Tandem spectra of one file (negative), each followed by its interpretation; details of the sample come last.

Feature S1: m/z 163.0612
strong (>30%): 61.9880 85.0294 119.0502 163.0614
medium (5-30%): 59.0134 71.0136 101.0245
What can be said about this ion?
Composition C6H11O5-; not identified further. Estimated probability 1.00.
Peaks:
59.0134 C2H3O2- (C4H8O3 lost)
71.0136 C3H3O2- (C3H8O3 lost)
85.0294 C4H5O2- (C2H6O3 lost)
101.0245 C4H5O3- (C2H6O2 lost)
163.0614 C6H11O5- precursor

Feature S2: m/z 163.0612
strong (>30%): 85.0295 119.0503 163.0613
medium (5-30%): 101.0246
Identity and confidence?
Composition C6H11O5-; not identified further. Estimated probability 1.00.
Peaks:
85.0295 C4H5O2- (C2H6O3 lost)
101.0246 C4H5O3- (C2H6O2 lost)
163.0613 C6H11O5- precursor

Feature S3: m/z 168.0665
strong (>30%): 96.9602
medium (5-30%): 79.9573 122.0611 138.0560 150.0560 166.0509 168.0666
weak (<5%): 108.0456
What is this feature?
Composition C8H10NO3-; not identified further. Some main peaks are unassigned, so the spectrum may be mixed.

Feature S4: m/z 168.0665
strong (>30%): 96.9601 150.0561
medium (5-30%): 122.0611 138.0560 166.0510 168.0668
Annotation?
Composition C8H10NO3-; not identified further.

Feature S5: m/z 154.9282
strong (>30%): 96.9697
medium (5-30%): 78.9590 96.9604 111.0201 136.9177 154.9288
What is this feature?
Reads as inorganic or metal-containing ion. Estimated probability 0.80.

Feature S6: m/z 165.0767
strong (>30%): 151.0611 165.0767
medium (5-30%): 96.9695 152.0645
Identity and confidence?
Ion formula probably C6H13O5-. Estimated probability 0.78.
Peaks:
151.0611 C5H11O5- (CH2 lost)
165.0767 C6H13O5- precursor

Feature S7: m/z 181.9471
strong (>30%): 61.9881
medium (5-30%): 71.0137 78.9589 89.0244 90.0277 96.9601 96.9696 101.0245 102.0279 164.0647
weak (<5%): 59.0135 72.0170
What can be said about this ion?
Reads as salt cluster ion (H2NO7PNa-). Estimated probability 0.94.

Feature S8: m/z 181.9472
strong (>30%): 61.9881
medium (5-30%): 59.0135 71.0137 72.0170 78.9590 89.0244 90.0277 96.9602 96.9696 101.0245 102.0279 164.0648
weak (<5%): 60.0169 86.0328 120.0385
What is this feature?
Reads as salt cluster ion (H2NO7PNa-). Estimated probability 0.94.
